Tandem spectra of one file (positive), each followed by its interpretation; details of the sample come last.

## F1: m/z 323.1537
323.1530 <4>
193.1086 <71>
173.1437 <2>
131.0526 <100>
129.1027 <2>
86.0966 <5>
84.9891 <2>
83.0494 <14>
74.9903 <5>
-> Formula candidates: C15H23N4O2S+, score 0.76. If right, neutral C15H22N4O2S, [M+H]+. Under C15H23N4O2S+: main product ions: 193.1086 C9H13N4O+, 131.0526 C6H11OS+, 86.0966 C5H12N+, 83.0494 C5H7O+, 74.9903 C2H3OS+. tR 2.3 min.

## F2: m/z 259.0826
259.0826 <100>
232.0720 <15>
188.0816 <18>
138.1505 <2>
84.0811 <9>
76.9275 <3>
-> Ion C12H11N4O3+, likely [M+H]+ of C12H10N4O3; structure open. Estimated probability 0.70. tR 2.4 min.
Possible structures for C12H10N4O3 [M+H]+ (probability): Cc1cc2[nH]c3nc(=O)[nH]c(=O)c-3nc2c(O)c1C (in silico), p=0.12; Cn1c2nc3ccccc3[n+](=O)c-2c([O-])n(C)c1=O, p=0.07; 9-hydroxy-7,8-dimethyl-1H-benzo[g]pteridine-2,4-dione, Cc1cc2nc3c(=O)[nH]c(=O)nc-3[nH]c2c(O)c1C (in silico), p=0.03; 8-methoxy-7-methyl-1H-benzo[g]pteridine-2,4-dione, COc1cc2nc3[nH]c(=O)[nH]c(=O)c3nc2cc1C, p=0.03; something else, p=0.75
Fragment ions: 188.0816: C10H10N3O+ loss of C2HNO2; 232.0720: C11H10N3O3+ loss of HCN; 259.0826: precursor

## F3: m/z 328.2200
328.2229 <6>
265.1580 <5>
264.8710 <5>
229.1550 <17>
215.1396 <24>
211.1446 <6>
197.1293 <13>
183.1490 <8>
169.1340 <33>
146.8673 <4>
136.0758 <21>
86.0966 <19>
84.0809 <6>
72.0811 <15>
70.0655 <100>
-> By mass alone: 86.0966 C5H12N+, 84.0809 C5H10N+, 72.0811 C4H10N+, 70.0655 C4H8N+. Commonly read as 86.0966 (leucine or isoleucine immonium), 70.0655 (proline immonium), though other structures fit. tR 2.4 min.

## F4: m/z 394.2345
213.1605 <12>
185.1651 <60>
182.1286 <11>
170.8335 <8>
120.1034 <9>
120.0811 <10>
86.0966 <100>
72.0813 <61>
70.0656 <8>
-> [M+H]+ of C20H31N3O5; a weak lead is Leu-Val-Tyr, CC(C)CC(N)C(=O)NC(C(=O)NC(Cc1ccc(O)cc1)C(=O)O)C(C)C or something close to it. Class: Polypeptides. Estimated probability 0.52. tR 2.4 min.
Possible structures for C20H31N3O5 [M+H]+ (probability): Leu-Val-Tyr, CC(C)CC(N)C(=O)NC(C(=O)NC(Cc1ccc(O)cc1)C(=O)O)C(C)C, p=0.41; Ile-Val-Tyr, CCC(C)C(N)C(=O)NC(C(=O)NC(Cc1ccc(O)cc1)C(=O)O)C(C)C, p=0.12; something else, p=0.47
Fragment ions: 70.0656: C4H8N+; 72.0813: C4H10N+; 86.0966: C5H12N+; 120.0811: C8H10N+; 182.1286: C9H16N3O+; 185.1651: C10H21N2O+; 213.1605: C11H21N2O2+

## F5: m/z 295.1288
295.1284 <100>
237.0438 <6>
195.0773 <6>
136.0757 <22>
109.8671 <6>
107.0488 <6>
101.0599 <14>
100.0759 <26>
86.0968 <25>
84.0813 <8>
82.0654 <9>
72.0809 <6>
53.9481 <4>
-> Best ion formula, uncertain: C14H19N2O5+. Estimated probability 0.69. tR 2.4 min.
Fragment ions: 72.0809: C4H10N+; 82.0654: C5H8N+; 84.0813: C5H10N+; 86.0968: C5H12N+; 100.0759: C5H10NO+; 101.0599: C5H9O2+; 107.0488: C7H7O+; 136.0757: C8H10NO+; 195.0773: C9H11N2O3+; 295.1284: precursor

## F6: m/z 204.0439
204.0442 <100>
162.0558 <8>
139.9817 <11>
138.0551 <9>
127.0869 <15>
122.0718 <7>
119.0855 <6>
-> Best ion formula, uncertain: C6H10N3O3S+. This scan alone may not settle the call. tR 2.4 min.

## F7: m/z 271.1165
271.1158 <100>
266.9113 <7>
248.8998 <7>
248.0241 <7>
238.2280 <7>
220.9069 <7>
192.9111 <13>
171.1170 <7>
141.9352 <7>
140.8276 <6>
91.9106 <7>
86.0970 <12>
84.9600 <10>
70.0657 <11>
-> Reads as inorganic or metal-containing ion. This scan alone may not settle the call. Estimated probability 0.70. tR 2.4 min.

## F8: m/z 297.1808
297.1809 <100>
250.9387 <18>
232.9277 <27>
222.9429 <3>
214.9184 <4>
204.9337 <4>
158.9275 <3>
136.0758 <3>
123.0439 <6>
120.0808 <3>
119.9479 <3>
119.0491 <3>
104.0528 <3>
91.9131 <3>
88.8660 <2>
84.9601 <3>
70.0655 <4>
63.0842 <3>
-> Reads as inorganic or metal-containing ion. This scan alone may not settle the call. Estimated probability 0.78. tR 2.4 min.

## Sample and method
Sample origin: Rattus norvegicus
Mass spectrometer: Q Exactive
Preparation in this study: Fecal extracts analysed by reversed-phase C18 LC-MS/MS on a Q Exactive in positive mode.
Sample: material: feces; setting: chronic disruption of rhythms; treatment: prebiotic diet
Data set: ONR Primary - Rat - fecal
MassIVE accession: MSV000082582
